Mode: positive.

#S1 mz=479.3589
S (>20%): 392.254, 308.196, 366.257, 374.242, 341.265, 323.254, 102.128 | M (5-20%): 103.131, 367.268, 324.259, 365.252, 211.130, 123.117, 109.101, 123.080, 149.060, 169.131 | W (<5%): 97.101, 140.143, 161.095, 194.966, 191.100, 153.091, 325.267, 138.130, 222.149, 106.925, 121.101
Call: By mass alone: 123.117 C9H15+, 109.101 C8H13+, 102.128 C6H16N+. Tentative formulas, best first: C26H47N4O4+ 0.09. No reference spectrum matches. tR 12.9 min.

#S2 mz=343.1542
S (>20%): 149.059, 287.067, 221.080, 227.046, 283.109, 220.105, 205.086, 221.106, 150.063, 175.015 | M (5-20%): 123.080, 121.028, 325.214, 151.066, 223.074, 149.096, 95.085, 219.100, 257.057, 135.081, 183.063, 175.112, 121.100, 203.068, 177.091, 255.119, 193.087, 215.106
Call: Probably not a sample metabolite as such: calcium adduct ion, CaC14H27N2O5+. Estimated probability 0.51. tR 13.0 min.

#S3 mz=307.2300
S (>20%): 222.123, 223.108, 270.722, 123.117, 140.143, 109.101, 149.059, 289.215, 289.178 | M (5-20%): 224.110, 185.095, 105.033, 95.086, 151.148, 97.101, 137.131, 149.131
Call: By mass alone: 97.101 C7H13+, 95.086 C7H11+. No formula scored well. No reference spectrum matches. tR 13.0 min.

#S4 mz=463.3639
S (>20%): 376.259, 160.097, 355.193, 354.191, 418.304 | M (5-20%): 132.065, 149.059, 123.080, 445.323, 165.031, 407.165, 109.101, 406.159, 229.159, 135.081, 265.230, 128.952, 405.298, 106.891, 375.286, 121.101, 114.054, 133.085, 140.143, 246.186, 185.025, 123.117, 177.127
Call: Precursor loses C2H7N to 418.304. By mass alone: 140.143 C9H18N+, 132.065 C5H10NO3+, 109.101 C8H13+. No formula scored well. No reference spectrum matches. tR 13.1 min.

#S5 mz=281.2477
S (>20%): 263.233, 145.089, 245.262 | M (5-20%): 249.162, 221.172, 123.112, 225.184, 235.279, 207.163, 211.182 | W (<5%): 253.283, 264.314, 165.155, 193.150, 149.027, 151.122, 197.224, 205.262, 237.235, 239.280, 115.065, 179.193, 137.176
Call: Best ion formula, uncertain: C18H33O2+. This scan alone may not settle the call. Much of the strong signal is not assigned to this ion. tR 13.2 min.

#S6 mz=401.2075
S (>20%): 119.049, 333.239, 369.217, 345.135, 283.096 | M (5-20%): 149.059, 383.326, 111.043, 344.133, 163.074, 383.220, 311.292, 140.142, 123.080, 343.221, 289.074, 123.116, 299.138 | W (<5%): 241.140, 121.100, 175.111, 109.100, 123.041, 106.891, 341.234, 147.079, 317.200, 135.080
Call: By mass alone: 140.142 C9H18N+, 123.116 C9H15+. No formula scored well. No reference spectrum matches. tR 13.2 min.

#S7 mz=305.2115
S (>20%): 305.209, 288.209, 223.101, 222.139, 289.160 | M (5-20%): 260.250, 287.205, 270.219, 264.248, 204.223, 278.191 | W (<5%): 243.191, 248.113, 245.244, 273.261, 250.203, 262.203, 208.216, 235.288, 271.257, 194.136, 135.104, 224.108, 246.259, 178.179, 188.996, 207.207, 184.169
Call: Ion C19H29O3+, likely [M+H]+ of C19H28O3; structure open. This scan alone may not settle the call. Estimated probability 0.82. tR 13.4 min.

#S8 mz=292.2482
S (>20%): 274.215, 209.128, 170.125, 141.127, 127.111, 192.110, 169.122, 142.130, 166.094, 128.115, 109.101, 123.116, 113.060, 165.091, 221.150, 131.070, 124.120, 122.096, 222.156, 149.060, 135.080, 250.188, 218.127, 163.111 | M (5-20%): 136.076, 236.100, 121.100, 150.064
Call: No formula scored well. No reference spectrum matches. tR 13.7 min.

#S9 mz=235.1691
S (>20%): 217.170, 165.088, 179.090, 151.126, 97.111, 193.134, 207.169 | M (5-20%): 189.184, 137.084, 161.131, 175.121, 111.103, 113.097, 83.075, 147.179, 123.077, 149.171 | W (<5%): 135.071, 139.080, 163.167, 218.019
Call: Ion formula C15H23O2+; adduct and structure open. This scan alone may not settle the call. Much of the strong signal is not assigned to this ion. tR 14.0 min.

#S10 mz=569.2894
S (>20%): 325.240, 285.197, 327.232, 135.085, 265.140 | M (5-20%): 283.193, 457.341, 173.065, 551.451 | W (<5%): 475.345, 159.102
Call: Best ion formula, uncertain: C36H41O6+. This scan alone may not settle the call. tR 14.1 min.

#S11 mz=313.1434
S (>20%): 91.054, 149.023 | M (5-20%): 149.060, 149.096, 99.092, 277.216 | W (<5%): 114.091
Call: Tentatively Benzyl butyl phthalate, CCCCOC(=O)c1ccccc1C(=O)OCc1ccccc1 or a related isomer (C19H20O4, [M+H]+). Class: Benzene and substituted derivatives. Estimated probability 0.70. tR 14.2 min.
Possible structures for C19H20O4 [M+H]+ (probability): 0.36 Benzyl butyl phthalate, CCCCOC(=O)c1ccccc1C(=O)OCc1ccccc1; 0.64 something else

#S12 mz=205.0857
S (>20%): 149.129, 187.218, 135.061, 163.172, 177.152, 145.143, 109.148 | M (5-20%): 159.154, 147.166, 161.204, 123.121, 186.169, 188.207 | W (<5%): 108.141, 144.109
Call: Best ion formula, uncertain: C12H13O3+. This scan alone may not settle the call. Much of the strong signal is not assigned to this ion. tR 14.3 min.

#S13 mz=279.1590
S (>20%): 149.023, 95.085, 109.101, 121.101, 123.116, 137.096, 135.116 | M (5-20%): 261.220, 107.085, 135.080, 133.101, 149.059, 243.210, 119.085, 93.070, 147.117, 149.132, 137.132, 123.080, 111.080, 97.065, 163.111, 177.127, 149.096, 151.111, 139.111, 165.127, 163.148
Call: Precursor loses C6H10O4 to 133.101. Ion C16H23O4+, likely [M+H]+ of C16H22O4; structure open. Class: Benzene and substituted derivatives. Estimated probability 0.94. tR 14.4 min.
Possible structures for C16H22O4 [M+H]+ (probability): 0.20 Dibutyl phthalate, CCCCOC(=O)c1ccccc1C(=O)OCCCC; 0.11 Diisobutyl phthalate, CC(C)COC(=O)c1ccccc1C(=O)OCC(C)C; 0.06 MEHP, CCCCC(CC)COC(=O)c1ccccc1C(=O)O; 0.04 Octyl hydrogen phthalate, CCCCCCCCOC(=O)c1ccccc1C(=O)O; 0.59 something else

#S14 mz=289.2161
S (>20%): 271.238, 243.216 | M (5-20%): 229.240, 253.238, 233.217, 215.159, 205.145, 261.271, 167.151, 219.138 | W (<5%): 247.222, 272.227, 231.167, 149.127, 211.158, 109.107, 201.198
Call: Ion formula C19H29O2+; adduct and structure open. This scan alone may not settle the call. Much of the strong signal is not assigned to this ion. tR 14.5 min.

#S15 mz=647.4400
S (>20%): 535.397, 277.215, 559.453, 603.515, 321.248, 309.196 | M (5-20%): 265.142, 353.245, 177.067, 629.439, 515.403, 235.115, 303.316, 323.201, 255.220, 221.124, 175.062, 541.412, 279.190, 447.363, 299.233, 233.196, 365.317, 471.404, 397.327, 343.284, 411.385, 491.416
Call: Ion C34H63O11+, likely [M+H]+ of C34H62O11; structure open. This scan alone may not settle the call. Estimated probability 0.89. tR 14.7 min.
Possible structures for C34H62O11 [M+H]+ (probability): 0.37 Oxtoxynol-10, CC(C)(C)CC(C)(C)c1ccc(OCCOCCOCCOCCOCCOCCOCCOCCOCCOCCO)cc1; 0.08 CCCCCCCCc1ccc(OCCOCCOCCOCCOCCOCCOCCOCCOCCOCCO)cc1; 0.03 CC(C)(C)CC(C)(C)c1ccccc1OCCOCCOCCOCCOCCOCCOCCOCCOCCOCCO; 0.52 something else

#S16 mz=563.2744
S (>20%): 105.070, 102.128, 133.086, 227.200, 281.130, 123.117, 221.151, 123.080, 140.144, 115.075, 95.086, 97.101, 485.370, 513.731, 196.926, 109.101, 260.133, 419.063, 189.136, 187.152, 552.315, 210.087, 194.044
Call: By mass alone: 123.117 C9H15+, 105.070 C8H9+, 102.128 C6H16N+. No formula scored well. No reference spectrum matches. tR 14.9 min.

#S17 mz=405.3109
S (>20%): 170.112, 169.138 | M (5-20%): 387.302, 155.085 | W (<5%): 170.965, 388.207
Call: Precursor loses H2O to 387.302. By mass alone: 155.085 C12H11+. No formula scored well. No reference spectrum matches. tR 15.0 min.

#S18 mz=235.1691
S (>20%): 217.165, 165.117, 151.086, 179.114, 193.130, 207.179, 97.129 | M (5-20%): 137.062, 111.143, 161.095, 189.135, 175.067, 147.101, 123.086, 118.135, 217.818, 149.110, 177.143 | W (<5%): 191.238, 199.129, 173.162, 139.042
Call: Ion formula C15H23O2+; adduct and structure open. This scan alone may not settle the call. Much of the strong signal is not assigned to this ion. tR 15.2 min.

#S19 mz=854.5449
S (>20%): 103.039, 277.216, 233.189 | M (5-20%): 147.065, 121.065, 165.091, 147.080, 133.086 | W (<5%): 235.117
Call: Tentatively CCCCCCCCc1ccc(OCCOCCOCCOCCOCCOCCOCCOCCOCCOCCOCCOCCOCCOCC(=O)O)cc1 or a related isomer (C42H76O16, [M+NH4]+). Estimated probability 0.51. tR 15.2 min.
Possible structures for C42H76O16 [M+NH4]+ (probability): 0.30 CCCCCCCCc1ccc(OCCOCCOCCOCCOCCOCCOCCOCCOCCOCCOCCOCCOCCOCC(=O)O)cc1; 0.12 CC(C)(C)CC(C)(C)c1ccc(OCCOCCOCCOCCOCCOCCOCCOCCOCCOCCOCCOCCOCCOCC(=O)O)cc1 (in silico); 0.58 something else

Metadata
Sample origin: Homo sapiens
Acquired on: LTQ Orbitrap Velos
Preparation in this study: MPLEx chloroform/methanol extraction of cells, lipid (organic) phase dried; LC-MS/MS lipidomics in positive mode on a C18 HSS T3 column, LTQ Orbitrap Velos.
Time: 24 h
Method: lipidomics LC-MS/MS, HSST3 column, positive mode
Treatment: icMERS-CoV infection
Material: primary lung fibroblasts
Dataset: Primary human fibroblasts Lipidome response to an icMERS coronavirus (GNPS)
